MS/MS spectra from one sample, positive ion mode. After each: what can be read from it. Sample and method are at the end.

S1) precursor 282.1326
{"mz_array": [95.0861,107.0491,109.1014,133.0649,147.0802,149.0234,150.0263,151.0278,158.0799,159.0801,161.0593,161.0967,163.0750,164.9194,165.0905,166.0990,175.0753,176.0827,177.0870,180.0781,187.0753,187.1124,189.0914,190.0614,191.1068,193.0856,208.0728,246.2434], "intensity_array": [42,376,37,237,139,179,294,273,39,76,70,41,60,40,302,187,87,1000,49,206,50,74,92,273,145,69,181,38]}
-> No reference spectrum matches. Ranked ion formulas (unconfirmed): C14H20NO5+, score 0.64. Assuming C14H20NO5+: assigned ions: 193.0856 C11H13O3+, 191.1068 C12H15O2+, 189.0914 C12H13O2+, 187.1124 C13H15O+, 187.0753 C12H11O2+, 175.0753 C11H11O2+, 165.0905 C10H13O2+, 163.0750 C10H11O2+, 161.0967 C11H13O+, 161.0593 C10H9O2+, 159.0801 C11H11O+, 149.0234 C8H5O3+, 147.0802 C10H11O+, 133.0649 C9H9O+, 107.0491 C7H7O+, 95.0861 C7H11+. Retention 8.2 min.

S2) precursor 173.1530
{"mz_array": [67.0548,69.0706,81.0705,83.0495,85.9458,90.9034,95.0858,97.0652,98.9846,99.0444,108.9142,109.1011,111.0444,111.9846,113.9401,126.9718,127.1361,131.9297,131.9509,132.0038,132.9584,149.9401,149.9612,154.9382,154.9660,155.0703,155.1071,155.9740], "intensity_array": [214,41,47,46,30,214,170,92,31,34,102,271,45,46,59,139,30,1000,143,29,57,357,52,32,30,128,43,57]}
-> Likely formula C10H20O2 ([M+H]+, ion C10H21O2+). Some main peaks are unassigned, so the spectrum may be mixed. Retention 2.5 min.

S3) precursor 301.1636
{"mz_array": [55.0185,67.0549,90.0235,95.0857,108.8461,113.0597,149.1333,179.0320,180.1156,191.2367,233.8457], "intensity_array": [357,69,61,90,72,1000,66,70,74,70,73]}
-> Ion formula probably C15H25O6+. Retention 9.0 min.
Annotated peaks: m/z 149.1333 C11H17+ (C4H8O6 lost) | m/z 113.0597 C6H9O2+ (C9H16O4 lost) | m/z 95.0857 C7H11+ | m/z 67.0549 C5H7+ | m/z 55.0185 C3H3O+
Structure candidates for C15H24O6 [M+H]+, most likely first: 2-[2-(2-prop-2-enoyloxypropoxy)propoxy]propyl prop-2-enoate, C=CC(=O)OCC(C)OCC(C)OCC(C)OC(=O)C=C, p=45% | C=CC(=O)OC(C)COCC(C)OCC(C)OC(=O)C=C, p=5% | not listed, p=50%

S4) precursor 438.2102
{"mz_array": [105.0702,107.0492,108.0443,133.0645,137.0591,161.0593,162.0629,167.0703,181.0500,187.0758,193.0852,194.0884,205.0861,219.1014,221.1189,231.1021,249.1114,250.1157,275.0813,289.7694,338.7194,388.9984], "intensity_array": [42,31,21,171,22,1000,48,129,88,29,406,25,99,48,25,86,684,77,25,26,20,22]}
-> Ion formula probably C22H32NO8+. Retention 7.9 min.
Annotated peaks: m/z 249.1114 C14H17O4+ (C8H15NO4 lost) | m/z 231.1021 C14H15O3+ | m/z 219.1014 C13H15O3+ | m/z 205.0861 C12H13O3+ | m/z 193.0852 C11H13O3+ | m/z 181.0500 C9H9O4+ | m/z 167.0703 C9H11O3+ | m/z 161.0593 C10H9O2+ | m/z 133.0645 C9H9O+ | m/z 105.0702 C8H9+

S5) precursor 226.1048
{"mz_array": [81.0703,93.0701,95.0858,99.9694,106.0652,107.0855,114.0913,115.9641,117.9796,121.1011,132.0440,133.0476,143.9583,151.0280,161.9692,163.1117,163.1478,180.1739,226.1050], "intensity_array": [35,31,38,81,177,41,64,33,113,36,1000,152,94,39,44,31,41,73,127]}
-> Composition C14H13N2O+; not identified further. What was isolated is the M+1 isotope of that ion. Retention 8.4 min.

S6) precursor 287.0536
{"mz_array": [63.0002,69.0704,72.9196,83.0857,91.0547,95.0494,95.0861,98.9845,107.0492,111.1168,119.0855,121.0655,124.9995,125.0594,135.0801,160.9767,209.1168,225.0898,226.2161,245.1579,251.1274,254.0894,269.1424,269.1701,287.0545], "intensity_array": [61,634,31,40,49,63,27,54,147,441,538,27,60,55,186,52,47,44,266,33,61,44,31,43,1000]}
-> Ion formula probably C15H11O6+. Retention 7.9 min.

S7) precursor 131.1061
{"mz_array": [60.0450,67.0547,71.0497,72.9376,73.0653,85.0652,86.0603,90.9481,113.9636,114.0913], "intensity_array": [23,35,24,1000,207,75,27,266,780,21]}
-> Likely formula C7H14O2 ([M+H]+, ion C7H15O2+). Some main peaks are unassigned, so the spectrum may be mixed. Retention 4.7 min.

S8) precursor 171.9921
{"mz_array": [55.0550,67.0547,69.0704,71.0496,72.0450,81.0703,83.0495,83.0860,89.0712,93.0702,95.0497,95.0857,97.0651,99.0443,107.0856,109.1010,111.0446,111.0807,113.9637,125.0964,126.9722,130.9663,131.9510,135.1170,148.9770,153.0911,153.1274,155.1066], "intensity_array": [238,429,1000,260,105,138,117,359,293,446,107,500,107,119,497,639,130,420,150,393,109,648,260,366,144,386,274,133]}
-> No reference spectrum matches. No confident formula. Retention 2.1 min.

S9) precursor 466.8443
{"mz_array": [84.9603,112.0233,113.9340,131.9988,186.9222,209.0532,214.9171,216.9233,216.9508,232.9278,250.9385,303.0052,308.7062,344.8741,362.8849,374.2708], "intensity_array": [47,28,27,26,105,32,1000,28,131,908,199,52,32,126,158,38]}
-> Reads as inorganic or metal-containing ion. Retention 1.1 min.

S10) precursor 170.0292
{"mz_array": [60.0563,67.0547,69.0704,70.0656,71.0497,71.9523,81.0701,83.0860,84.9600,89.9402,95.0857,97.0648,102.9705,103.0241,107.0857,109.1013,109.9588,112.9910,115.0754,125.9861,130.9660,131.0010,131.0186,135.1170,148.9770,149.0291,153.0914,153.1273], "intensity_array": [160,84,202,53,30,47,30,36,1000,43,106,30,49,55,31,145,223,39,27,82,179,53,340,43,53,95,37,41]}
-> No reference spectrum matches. No confident formula. By mass alone: 67.0547 C5H7+. Retention 1.3 min.

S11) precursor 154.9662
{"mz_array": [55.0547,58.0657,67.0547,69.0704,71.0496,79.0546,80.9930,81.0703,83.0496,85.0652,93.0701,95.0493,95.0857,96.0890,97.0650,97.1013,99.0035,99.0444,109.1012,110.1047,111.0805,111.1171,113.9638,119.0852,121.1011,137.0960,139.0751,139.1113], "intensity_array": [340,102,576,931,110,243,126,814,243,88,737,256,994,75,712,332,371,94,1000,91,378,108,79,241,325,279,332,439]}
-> Likely iron adduct ion: FeC4H5NO2+. A better scan would help confirm this. Retention 2.0 min.

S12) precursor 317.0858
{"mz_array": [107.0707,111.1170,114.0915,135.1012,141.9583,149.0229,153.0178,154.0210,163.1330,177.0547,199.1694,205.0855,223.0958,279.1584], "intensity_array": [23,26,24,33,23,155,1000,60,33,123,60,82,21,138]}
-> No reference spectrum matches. Ranked ion formulas (unconfirmed): C13H17O9+, score 0.61. If right, neutral C13H16O9, [M+H]+. Assuming C13H17O9+: main product ions: 205.0855 C12H13O3+, 177.0547 C10H9O3+, 153.0178 C7H5O4+, 149.0229 C8H5O3+. Retention 3.0 min.

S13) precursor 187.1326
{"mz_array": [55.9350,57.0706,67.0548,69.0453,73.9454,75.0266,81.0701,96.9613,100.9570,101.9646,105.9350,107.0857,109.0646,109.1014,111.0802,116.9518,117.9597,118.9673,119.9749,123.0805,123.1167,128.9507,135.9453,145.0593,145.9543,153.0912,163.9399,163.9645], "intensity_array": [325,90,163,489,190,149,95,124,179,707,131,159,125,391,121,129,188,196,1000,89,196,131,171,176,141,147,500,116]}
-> Likely formula C10H18O3 ([M+H]+, ion C10H19O3+). Some main peaks are unassigned, so the spectrum may be mixed. Retention 9.2 min.

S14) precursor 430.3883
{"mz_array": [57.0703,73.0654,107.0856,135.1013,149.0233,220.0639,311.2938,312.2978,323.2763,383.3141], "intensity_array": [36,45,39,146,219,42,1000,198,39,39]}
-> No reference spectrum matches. Ranked ion formulas (unconfirmed): C25H52NO4+, score 0.81. Assuming C25H52NO4+: assigned ions: 311.2938 C20H39O2+, 135.1013 C6H15O3+, 73.0654 C4H9O+. Retention 8.6 min.

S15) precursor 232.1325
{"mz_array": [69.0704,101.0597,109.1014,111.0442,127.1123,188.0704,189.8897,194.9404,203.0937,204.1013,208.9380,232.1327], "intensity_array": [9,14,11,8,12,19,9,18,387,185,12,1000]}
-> Likely 7-Diethylamino-4-methylcoumarin, CCN(CC)c1ccc2c(C)cc(=O)oc2c1 (C14H17NO2, [M+H]+). Retention 9.1 min.
Annotated peaks: m/z 232.1327 C14H18NO2+ (precursor) | m/z 204.1013 C12H14NO2+ (C2H4 lost) | m/z 203.0937 C12H13NO2+• | m/z 188.0704 C11H10NO2+ (C3H8 lost)
Structure candidates for C14H17NO2 [M+H]+, most likely first: 7-Diethylamino-4-methylcoumarin, CCN(CC)c1ccc2c(C)cc(=O)oc2c1, p=85% | not listed, p=15%

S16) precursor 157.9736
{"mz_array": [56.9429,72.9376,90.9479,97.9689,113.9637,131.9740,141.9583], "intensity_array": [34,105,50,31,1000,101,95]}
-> Reads as inorganic or metal-containing ion. Retention 7.0 min.

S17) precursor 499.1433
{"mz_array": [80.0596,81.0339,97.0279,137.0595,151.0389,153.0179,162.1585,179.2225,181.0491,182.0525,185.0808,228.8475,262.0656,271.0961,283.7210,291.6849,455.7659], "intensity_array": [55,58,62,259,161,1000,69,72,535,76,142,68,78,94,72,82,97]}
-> Ion formula probably C22H27O13+. Retention 7.6 min.
Annotated peaks: m/z 271.0961 C16H15O4+ | m/z 185.0808 C9H13O4+ | m/z 181.0491 C9H9O4+ | m/z 153.0179 C7H5O4+ | m/z 151.0389 C8H7O3+ | m/z 137.0595 C8H9O2+ | m/z 97.0279 C5H5O2+ | m/z 81.0339 C5H5O+
Structure candidates for C22H26O13 [M+H]+, most likely first: COc1cc(OC2OC(COC(=O)c3cc(O)c(O)c(O)c3)C(O)C(O)C2O)cc(OC)c1OC, p=16% | CC1=CC(O)C2(O)C=COC(OC3OC(COC(=O)c4cc(O)c(O)c(O)c4)C(O)C(O)C3O)C12, p=6% | COc1cc(OC)c(OC2OC(COC(=O)c3cc(O)c(O)c(O)c3)C(O)C(O)C2O)c(OC)c1, p=3% | not listed, p=75%

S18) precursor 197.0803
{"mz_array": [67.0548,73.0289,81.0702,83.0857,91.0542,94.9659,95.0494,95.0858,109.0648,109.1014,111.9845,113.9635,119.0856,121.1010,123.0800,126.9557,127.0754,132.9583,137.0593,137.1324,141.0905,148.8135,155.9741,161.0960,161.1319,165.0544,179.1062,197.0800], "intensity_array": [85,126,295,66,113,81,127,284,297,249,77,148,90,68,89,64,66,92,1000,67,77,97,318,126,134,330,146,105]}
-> Likely formula C10H12O4 ([M+H]+, ion C10H13O4+). Retention 7.6 min.
Annotated peaks: m/z 197.0800 C10H13O4+ (precursor) | m/z 165.0544 C9H9O3+ (CH4O lost) | m/z 141.0905 C8H13O2+ (C2O2 lost) | m/z 137.0593 C8H9O2+ (C2H4O2 lost) | m/z 127.0754 C7H11O2+ (C3H2O2 lost) | m/z 123.0800 C8H11O+ (C2H2O3 lost) | m/z 119.0856 C9H11+ (CH2O4 lost) | m/z 109.1014 C8H13+ (C2O4 lost) | m/z 109.0648 C7H9O+ (C3H4O3 lost) | m/z 95.0858 C7H11+ (C3H2O4 lost) | m/z 95.0494 C6H7O+ (C4H6O3 lost) | m/z 91.0542 C7H7+ (C3H6O4 lost) | m/z 83.0857 C6H11+ (C4H2O4 lost) | m/z 81.0702 C6H9+ (C4H4O4 lost) | m/z 73.0289 C3H5O2+ (C7H8O2 lost) | m/z 67.0548 C5H7+ (C5H6O4 lost)

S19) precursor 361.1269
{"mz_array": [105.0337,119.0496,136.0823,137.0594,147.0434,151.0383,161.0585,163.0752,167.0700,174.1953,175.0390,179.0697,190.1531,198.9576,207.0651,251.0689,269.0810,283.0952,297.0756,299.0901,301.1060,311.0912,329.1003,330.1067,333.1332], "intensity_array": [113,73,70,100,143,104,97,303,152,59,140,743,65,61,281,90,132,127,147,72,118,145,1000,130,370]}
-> Likely formula C19H20O7 ([M+H]+, ion C19H21O7+). Retention 8.3 min.
Annotated peaks: m/z 333.1332 C18H21O6+ (CO lost) | m/z 329.1003 C18H17O6+ (CH4O lost) | m/z 311.0912 C18H15O5+ (CH6O2 lost) | m/z 301.1060 C17H17O5+ (C2H4O2 lost) | m/z 299.0901 C17H15O5+ (C2H6O2 lost) | m/z 297.0756 C17H13O5+ (C2H8O2 lost) | m/z 283.0952 C17H15O4+ (C2H6O3 lost) | m/z 269.0810 C16H13O4+ (C3H8O3 lost) | m/z 251.0689 C16H11O3+ (C3H10O4 lost) | m/z 207.0651 C11H11O4+ (C8H10O3 lost) | m/z 179.0697 C10H11O3+ (C9H10O4 lost) | m/z 175.0390 C10H7O3+ (C9H14O4 lost) | m/z 167.0700 C9H11O3+ (C10H10O4 lost) | m/z 163.0752 C10H11O2+ (C9H10O5 lost) | m/z 161.0585 C10H9O2+ | m/z 151.0383 C8H7O3+ | m/z 147.0434 C9H7O2+ | m/z 137.0594 C8H9O2+ | m/z 119.0496 C8H7O+ | m/z 105.0337 C7H5O+

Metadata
Listed for the study as a whole: Bacteria, Fungi
Instrument: Q Exactive Plus
Preparation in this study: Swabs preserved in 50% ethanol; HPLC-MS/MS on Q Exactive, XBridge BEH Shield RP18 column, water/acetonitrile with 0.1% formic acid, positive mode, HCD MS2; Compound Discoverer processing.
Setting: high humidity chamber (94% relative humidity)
Material: building material coupon swab
Data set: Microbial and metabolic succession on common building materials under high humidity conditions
Tags: metabolomics, built environment
